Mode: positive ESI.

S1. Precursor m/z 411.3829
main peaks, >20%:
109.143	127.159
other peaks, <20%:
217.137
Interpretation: Tentative composition C26H51O3+. This scan alone may not settle the call. Some main peaks are unassigned, so the spectrum may be mixed. tR 2374 s.

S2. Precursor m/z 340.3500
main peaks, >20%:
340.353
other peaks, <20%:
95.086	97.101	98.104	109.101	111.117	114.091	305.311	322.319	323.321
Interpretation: Low-mass fragments fit 111.117 C8H15+, 109.101 C8H13+, 97.101 C7H13+, 95.086 C7H11+. No confident formula. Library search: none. tR 2373 s.

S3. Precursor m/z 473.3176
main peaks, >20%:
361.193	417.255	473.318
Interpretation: Likely formula C29H45O3P ([M+H]+, ion C29H46O3P+). Likely class: Benzene and substituted derivatives. (p = 0.70). tR 2377 s.
Candidates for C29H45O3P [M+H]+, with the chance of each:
30% CC(C)(C)c1ccc(OP(C)(=O)Oc2ccc(C(C)(C)C)cc2C(C)(C)C)c(C(C)(C)C)c1
11% bis(2,4-ditert-butylphenyl) methyl phosphite, COP(Oc1ccc(C(C)(C)C)cc1C(C)(C)C)Oc1ccc(C(C)(C)C)cc1C(C)(C)C
4% Cc1cc(C(C)(C)C)c(OP(O)Oc2ccc(C(C)(C)C)cc2C(C)(C)C)c(C(C)(C)C)c1
3% Cc1cc(C(C)(C)C)cc(C(C)(C)C)c1OP(O)Oc1ccc(C(C)(C)C)cc1C(C)(C)C
52% not listed
Peaks:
m/z 361.193 C21H30O3P+
m/z 417.255 C25H38O3P+
m/z 473.318 precursor

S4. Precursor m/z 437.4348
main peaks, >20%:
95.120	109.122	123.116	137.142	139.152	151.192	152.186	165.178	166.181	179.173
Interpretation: Tentative composition C29H57O2+. This scan alone may not settle the call. Some main peaks are unassigned, so the spectrum may be mixed. tR 2374 s.

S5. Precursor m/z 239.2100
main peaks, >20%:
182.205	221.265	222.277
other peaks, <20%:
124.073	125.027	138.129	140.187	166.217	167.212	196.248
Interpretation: Ion formula C14H27N2O+; adduct and structure open. This scan alone may not settle the call. Some main peaks are unassigned, so the spectrum may be mixed. tR 2421 s.

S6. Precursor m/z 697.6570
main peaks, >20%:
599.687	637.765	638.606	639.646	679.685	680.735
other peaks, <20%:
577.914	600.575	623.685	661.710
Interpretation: Tentative composition C44H86N2NaO2+. Another ion of the same compound would help confirm this. Some main peaks are unassigned, so the spectrum may be mixed. tR 2379 s.

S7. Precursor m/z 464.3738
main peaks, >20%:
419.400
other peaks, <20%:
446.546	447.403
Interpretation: Tentative composition C28H50NO4+. This scan alone may not settle the call. Some main peaks are unassigned, so the spectrum may be mixed. tR 2403 s.

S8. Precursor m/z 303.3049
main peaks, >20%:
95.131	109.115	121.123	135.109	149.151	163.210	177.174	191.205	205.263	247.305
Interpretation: Ion formula C22H39+; adduct and structure open. This scan alone may not settle the call. Some main peaks are unassigned, so the spectrum may be mixed. tR 2384 s.

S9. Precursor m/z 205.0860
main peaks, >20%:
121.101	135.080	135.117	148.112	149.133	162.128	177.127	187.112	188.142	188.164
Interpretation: Tentative composition C12H13O3+. This spectrum alone may not be enough to confirm it. tR 2414 s.

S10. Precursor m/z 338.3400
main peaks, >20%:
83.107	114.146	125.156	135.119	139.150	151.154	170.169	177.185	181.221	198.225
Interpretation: Tentative composition C22H44NO+. This scan alone may not settle the call. Some main peaks are unassigned, so the spectrum may be mixed. tR 2421 s.

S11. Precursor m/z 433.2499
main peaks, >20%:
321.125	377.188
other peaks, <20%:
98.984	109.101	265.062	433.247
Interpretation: Likely formula C25H37O4P ([M+H]+, ion C25H38O4P+). (p = 0.84). tR 2387 s.
Peaks:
m/z 98.984 H4O4P+
m/z 109.101 C8H13+
m/z 265.062 C13H14O4P+
m/z 321.125 C17H22O4P+
m/z 377.188 C21H30O4P+
m/z 433.247 precursor

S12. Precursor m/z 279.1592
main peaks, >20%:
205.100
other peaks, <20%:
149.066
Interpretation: Ion formula C16H23O4+; adduct and structure open. This scan alone may not settle the call. tR 2381 s.

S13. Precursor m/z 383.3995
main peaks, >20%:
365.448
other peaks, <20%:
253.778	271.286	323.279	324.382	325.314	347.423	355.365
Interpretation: Ion formula C24H51N2O+; adduct and structure open. This scan alone may not settle the call. Some main peaks are unassigned, so the spectrum may be mixed. tR 2377 s.

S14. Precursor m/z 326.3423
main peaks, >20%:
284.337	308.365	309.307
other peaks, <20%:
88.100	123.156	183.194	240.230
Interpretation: Tentative composition C21H44NO+. This scan alone may not settle the call. Some main peaks are unassigned, so the spectrum may be mixed. tR 2408 s.

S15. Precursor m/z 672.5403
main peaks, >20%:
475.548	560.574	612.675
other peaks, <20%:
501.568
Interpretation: Likely inorganic or metal-containing ion. This scan alone may not settle the call. (p = 0.77). tR 2373 s.

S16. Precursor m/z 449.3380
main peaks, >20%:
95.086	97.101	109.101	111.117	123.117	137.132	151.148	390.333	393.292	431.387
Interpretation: Low-mass fragments fit 151.148 C11H19+, 137.132 C10H17+, 123.117 C9H15+, 111.117 C8H15+, 109.101 C8H13+, 97.101 C7H13+, 95.086 C7H11+. Ranked ion formulas (unconfirmed): C26H45N2O4+ (score 0.36, explains 83%). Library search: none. tR 2410 s.

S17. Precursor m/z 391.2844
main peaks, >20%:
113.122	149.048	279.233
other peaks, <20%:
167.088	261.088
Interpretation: Tentative composition C24H39O4+. This scan alone may not settle the call. Some main peaks are unassigned, so the spectrum may be mixed. tR 2382 s.

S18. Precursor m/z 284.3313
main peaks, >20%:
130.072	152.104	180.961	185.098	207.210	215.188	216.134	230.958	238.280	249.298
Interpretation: Tentative composition C19H42N+. Some main peaks are unassigned, so the spectrum may be mixed. tR 2424 s.

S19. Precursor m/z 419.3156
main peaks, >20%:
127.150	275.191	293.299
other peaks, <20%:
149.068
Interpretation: Tentative composition C26H43O4+. This scan alone may not settle the call. Some main peaks are unassigned, so the spectrum may be mixed. tR 2401 s.

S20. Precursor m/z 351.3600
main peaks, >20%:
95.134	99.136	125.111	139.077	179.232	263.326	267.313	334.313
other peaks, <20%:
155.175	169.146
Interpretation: Tentative composition C24H47O+. This scan alone may not settle the call. Some main peaks are unassigned, so the spectrum may be mixed. tR 2409 s.

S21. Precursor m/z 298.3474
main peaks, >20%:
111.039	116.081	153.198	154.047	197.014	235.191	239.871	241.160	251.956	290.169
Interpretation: Tentative composition C20H44N+. This scan alone may not settle the call. Some main peaks are unassigned, so the spectrum may be mixed. tR 2406 s.

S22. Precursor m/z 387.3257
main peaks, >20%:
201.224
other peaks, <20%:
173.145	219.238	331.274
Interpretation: Tentative composition C24H44NaO2+. Another ion of the same compound would help confirm this. Some main peaks are unassigned, so the spectrum may be mixed. tR 2413 s.

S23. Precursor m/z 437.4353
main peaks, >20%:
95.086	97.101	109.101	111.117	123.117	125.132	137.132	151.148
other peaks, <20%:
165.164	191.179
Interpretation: Likely formula C29H56O2 ([M+H]+, ion C29H57O2+). (p = 0.86). tR 2412 s.
Peaks:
m/z 95.086 C7H11+
m/z 97.101 C7H13+
m/z 109.101 C8H13+
m/z 111.117 C8H15+
m/z 123.117 C9H15+
m/z 125.132 C9H17+
m/z 137.132 C10H17+
m/z 151.148 C11H19+
m/z 165.164 C12H21+
m/z 191.179 C14H23+

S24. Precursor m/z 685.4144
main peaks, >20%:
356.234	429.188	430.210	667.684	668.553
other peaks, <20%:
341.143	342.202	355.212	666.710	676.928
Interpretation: Likely siloxane background ion. This scan alone may not settle the call. (p = 0.93). tR 2422 s.

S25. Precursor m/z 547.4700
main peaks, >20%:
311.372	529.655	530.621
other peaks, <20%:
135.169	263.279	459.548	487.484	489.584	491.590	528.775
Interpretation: Ion formula C35H63O4+; adduct and structure open. This scan alone may not settle the call. Some main peaks are unassigned, so the spectrum may be mixed. tR 2396 s.

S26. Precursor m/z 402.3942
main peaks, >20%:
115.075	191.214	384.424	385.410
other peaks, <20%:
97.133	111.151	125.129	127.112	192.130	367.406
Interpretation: Tentative composition C24H52NO3+. tR 2397 s.

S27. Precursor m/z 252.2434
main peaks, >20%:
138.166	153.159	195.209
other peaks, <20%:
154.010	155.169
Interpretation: Ion formula C15H30N3+; adduct and structure open. This scan alone may not settle the call. Some main peaks are unassigned, so the spectrum may be mixed. tR 2414 s.

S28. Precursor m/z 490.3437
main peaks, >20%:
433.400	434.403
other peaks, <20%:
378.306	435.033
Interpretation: Tentative composition C29H49NO3P+. Another ion of the same compound would help confirm this. Some main peaks are unassigned, so the spectrum may be mixed. tR 2364 s.

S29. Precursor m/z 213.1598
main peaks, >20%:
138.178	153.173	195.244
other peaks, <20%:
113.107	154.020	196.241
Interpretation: Ion formula C11H21N2O2+; adduct and structure open. This scan alone may not settle the call. Some main peaks are unassigned, so the spectrum may be mixed. tR 2426 s.

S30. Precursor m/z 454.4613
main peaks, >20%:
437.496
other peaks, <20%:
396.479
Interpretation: Tentative composition C29H60NO2+. Some main peaks are unassigned, so the spectrum may be mixed. tR 2369 s.

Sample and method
Organism: Homo sapiens
Mass spectrometer: LTQ Orbitrap Velos
Run details: time: 48 h; material: primary human airway epithelial cells; treatment: mock infection; method: lipidomics LC-MS/MS positive mode, HSS T3 column, LTQ Orbitrap Velos
Study: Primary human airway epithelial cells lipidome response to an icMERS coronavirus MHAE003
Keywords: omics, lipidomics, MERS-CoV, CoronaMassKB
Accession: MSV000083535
